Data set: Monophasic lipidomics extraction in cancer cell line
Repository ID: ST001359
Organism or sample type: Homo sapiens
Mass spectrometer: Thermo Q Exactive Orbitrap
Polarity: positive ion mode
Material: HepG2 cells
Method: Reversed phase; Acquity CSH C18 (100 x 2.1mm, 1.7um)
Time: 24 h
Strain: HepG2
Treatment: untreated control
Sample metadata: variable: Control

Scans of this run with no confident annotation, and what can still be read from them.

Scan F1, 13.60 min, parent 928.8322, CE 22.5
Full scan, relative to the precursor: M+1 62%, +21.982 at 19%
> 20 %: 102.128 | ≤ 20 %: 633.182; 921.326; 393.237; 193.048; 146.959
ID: Best ion formula, uncertain: C59H110NO6+. Class: Glycerolipids. (p = 0.81)

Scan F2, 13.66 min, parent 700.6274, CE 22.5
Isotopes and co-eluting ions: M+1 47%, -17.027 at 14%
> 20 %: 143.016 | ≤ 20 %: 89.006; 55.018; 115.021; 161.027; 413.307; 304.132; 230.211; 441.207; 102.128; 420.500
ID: Best ion formula, uncertain: C42H86NO4S+. (p = 0.58).
Fragment ions: 161.027 = C6H9O3S+; 143.016 = C6H7O2S+; 115.021 = C5H7OS+; 89.006 = C3H5OS+; 55.018 = C3H3O+
Possible structures for C42H82O4S [M+NH4]+ (probability): CC(C)CCCCCCCCCCCCCCCOC(=O)CCSCCC(=O)OCCCCCCCCCCCCCCCC(C)C: 0.20; octadecyl 3-(3-octadecoxy-3-oxopropyl)sulfanylpropanoate, CCCCCCCCCCCCCCCCCCOC(=O)CCSCCC(=O)OCCCCCCCCCCCCCCCCCC: 0.11; CCCCCCCCC(CCCCCCCC)COC(=O)CCSCCC(=O)OCC(CCCCCCCC)CCCCCCCC: 0.07; other: 0.62

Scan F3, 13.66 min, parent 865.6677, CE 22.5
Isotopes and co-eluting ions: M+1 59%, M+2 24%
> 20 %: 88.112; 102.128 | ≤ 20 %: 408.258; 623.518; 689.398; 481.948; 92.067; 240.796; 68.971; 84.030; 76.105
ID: Composition C53H94KO6+; not identified further. Another ion of the same compound would help confirm this. Some main peaks are unassigned, so the spectrum may be mixed.

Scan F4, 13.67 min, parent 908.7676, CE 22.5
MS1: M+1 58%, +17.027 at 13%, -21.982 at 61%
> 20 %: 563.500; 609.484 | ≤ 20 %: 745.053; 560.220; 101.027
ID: Best ion formula, uncertain: C58H102NO6+.
Fragment ions: 563.500 = C36H67O4+

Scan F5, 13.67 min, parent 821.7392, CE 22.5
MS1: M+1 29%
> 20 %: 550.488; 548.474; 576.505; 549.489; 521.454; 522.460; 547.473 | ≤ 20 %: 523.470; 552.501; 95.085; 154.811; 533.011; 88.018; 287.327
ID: Small ions: 95.085 C7H11+.

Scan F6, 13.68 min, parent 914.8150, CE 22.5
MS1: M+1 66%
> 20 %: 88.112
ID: Best ion formula, uncertain: C58H108NO6+. This scan alone may not settle the call. (p = 0.81)

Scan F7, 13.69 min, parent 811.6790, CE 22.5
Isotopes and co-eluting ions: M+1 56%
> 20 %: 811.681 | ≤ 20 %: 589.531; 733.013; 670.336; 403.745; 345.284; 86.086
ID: Composition C50H92NaO6+; not identified further. Another ion of the same compound would help confirm this.

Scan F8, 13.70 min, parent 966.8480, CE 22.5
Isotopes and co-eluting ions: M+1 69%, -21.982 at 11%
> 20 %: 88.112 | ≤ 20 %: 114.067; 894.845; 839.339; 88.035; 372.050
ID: Best ion formula, uncertain: C62H112NO6+. (p = 0.72)
